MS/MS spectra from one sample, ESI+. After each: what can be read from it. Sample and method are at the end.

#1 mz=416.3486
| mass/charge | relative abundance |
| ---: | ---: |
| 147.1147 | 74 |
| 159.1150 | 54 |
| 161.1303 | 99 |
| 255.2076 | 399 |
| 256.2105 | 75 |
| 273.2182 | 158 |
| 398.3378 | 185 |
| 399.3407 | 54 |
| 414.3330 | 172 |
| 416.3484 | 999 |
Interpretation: Precursor loses H2O to 398.3378. Retention time: 359 s.

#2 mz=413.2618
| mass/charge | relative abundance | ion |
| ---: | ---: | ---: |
| 147.1147 | 182 |  |
| 159.1158 | 193 | C12H15+ |
| 161.1305 | 385 |  |
| 173.1282 | 152 |  |
| 253.1915 | 215 |  |
| 255.2071 | 999 |  |
| 271.2005 | 334 | C17H28NaO+ |
| 273.2175 | 365 | C17H30NaO+ |
| 396.3199 | 229 |  |
| 398.3360 | 438 |  |
Interpretation: [M+Na]+ of C24H38O4; a weak lead is 12-Ketolithocholic acid, CC(CCC(=O)O)C1CCC2C3CCC4CC(O)CCC4(C)C3CC(=O)C12C or something close to it. This ion alone may not settle the call. Confidence 0.70. Retention time: 360 s.

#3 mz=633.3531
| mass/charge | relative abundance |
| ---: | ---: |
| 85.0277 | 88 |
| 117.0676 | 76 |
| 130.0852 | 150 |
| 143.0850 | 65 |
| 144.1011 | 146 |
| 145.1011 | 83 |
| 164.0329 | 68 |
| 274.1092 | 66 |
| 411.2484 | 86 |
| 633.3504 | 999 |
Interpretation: Small ions: 145.1011 C11H13+, 143.0850 C11H11+, 85.0277 C4H5O2+. Retention time: 377 s.

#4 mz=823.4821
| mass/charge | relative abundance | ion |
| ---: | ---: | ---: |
| 97.0283 | 153 | C5H5O2+ |
| 97.0641 | 116 | C6H9O+ |
| 109.0282 | 437 | C6H5O2+ |
| 127.0364 | 189 |  |
| 169.0488 | 657 | C8H9O4+ |
| 177.1672 | 135 |  |
| 187.0583 | 999 | C8H11O5+ |
| 229.0723 | 183 |  |
| 247.0793 | 686 | C10H15O7+ |
| 248.0852 | 144 |  |
Interpretation: Tentative composition C44H71O14+. Confidence 0.55. Retention time: 397 s.

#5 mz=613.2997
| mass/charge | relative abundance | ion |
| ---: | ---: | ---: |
| 101.0656 | 82 |  |
| 109.0995 | 81 | C8H13+ |
| 123.0419 | 127 | C5H5N3O+• |
| 134.0833 | 91 |  |
| 197.0781 | 78 |  |
| 209.0839 | 113 | C14H11NO+• |
| 311.1725 | 70 |  |
| 313.1523 | 999 | C18H21N2O3+ |
| 314.1564 | 467 |  |
| 339.1327 | 95 | C19H19N2O4+ |
Interpretation: Tentative composition C35H41N4O6+. Likely class: Tetrapyrroles and derivatives. Confidence 0.57. Retention time: 418 s.
Possible structures for C35H40N4O6 [M+H]+ (probability): C=CC1=C(C)C(=Cc2[nH]c(Cc3[nH]c(C=C4NC(=O)C(C)=C4C=C)c(C)c3CCC(=O)OC)c(CCC(=O)OC)c2C)NC1=O (0.40) | C=CC1=C(C)C(=O)NC1=Cc1[nH]c(Cc2[nH]c(C=C3NC(=O)C(C)=C3C=C)c(C)c2CC(C)C(=O)O)c(CC(C)C(=O)O)c1C (0.04) | other (0.56)

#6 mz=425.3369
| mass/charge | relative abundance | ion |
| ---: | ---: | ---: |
| 107.0845 | 159 | C8H11+ |
| 135.1165 | 114 | C10H15+ |
| 137.0971 | 168 |  |
| 147.1152 | 184 | C11H15+ |
| 149.1324 | 121 | C11H17+ |
| 159.1147 | 142 |  |
| 165.0898 | 999 | C10H13O2+ |
| 173.1288 | 132 |  |
| 175.1471 | 211 | C13H19+ |
| 205.1198 | 217 |  |
Interpretation: C29H45O2+; most likely C29H44O2 as [M+H]+. No structure assigned. Confidence 0.84. Retention time: 446 s.
Possible structures for C29H44O2 [M+H]+ (probability): alpha-Tocotrienol, CC(C)=CCCC(C)=CCCC(C)=CCCC1(C)CCc2c(C)c(O)c(C)c(C)c2O1 (0.34) | COc1cc2c(c(C)c1C)OC(C)(CCC=C(C)CCC=C(C)CCC=C(C)C)CC2 (0.05) | C=C(C)CCCC(C)=CCCC(C)=CCCC1(C)CCc2c(C)c(O)c(C)c(C)c2O1 (0.05) | other (0.56)

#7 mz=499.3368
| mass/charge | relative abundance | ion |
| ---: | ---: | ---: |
| 155.0111 | 56 |  |
| 165.0911 | 41 | C10H13O2+ |
| 176.0721 | 44 |  |
| 209.0784 | 50 |  |
| 335.2517 | 94 | C19H36NaO3+ |
| 449.2511 | 70 |  |
| 481.3261 | 139 | C29H46NaO4+ loss of H2O |
| 482.3406 | 62 |  |
| 483.3375 | 48 |  |
| 499.3392 | 999 | precursor |
Interpretation: Tentative composition C29H48NaO5+. Confidence 0.54. Retention time: 448 s.

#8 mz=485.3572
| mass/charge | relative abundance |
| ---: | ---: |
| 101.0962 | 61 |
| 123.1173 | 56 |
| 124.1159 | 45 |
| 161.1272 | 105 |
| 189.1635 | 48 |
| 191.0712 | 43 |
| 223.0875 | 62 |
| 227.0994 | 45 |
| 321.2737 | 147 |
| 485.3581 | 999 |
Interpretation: Tentative composition C29H50NaO4+. This ion alone may not settle the call. Retention time: 454 s.

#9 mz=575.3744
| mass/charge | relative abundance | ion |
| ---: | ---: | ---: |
| 122.0338 | 74 |  |
| 151.1077 | 76 | C8H16NaO+ |
| 161.1306 | 68 |  |
| 181.0820 | 120 | C8H14NaO3+ |
| 260.0902 | 73 |  |
| 311.1492 | 88 | C16H23O6+ |
| 325.1693 | 103 |  |
| 402.2622 | 70 |  |
| 554.3345 | 66 |  |
| 575.3755 | 999 | precursor |
Interpretation: Tentative composition C28H56NaO10+. This ion alone may not settle the call. Confidence 0.76. Retention time: 455 s.

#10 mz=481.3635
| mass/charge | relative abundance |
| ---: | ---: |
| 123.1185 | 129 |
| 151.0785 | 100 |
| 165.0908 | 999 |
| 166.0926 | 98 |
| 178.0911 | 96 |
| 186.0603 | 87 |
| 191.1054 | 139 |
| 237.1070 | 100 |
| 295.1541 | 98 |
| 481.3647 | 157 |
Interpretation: Not annotated. Retention time: 461 s.

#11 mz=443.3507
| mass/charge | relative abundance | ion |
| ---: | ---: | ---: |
| 109.1011 | 214 | C8H13+ |
| 133.1019 | 232 |  |
| 137.0954 | 247 | C9H13O+ |
| 147.1150 | 259 | C11H15+ |
| 161.1323 | 300 | C12H17+ |
| 165.0904 | 977 | C10H13O2+ |
| 175.1467 | 453 | C13H19+ |
| 189.1623 | 999 | C14H21+ |
| 203.1058 | 289 | C13H15O2+ |
| 203.1782 | 319 | C15H23+ |
Interpretation: Tentative composition C29H47O3+. Confidence 0.80. Retention time: 485 s.

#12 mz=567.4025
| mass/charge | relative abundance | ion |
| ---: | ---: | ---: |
| 135.1171 | 245 | C10H15+ |
| 161.1337 | 262 |  |
| 177.1637 | 412 | C13H21+ |
| 189.1684 | 291 |  |
| 191.1806 | 495 |  |
| 201.1621 | 587 | C15H21+ |
| 215.1806 | 249 |  |
| 255.2104 | 258 | C19H27+ |
| 257.2228 | 331 |  |
| 423.3608 | 999 | C30H47O+ |
Interpretation: Tentative composition C36H55O5+. This spectrum alone may not be enough to confirm it. Confidence 0.62. Retention time: 489 s.

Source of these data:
Listed for the study as a whole: Homo sapiens, Bacteria
Mass spectrometer: Orbitrap Fusion
Preparation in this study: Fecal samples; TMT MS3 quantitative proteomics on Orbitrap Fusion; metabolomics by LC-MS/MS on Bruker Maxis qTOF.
Dataset: UC Severity Multiomics MSV000082094
Accession: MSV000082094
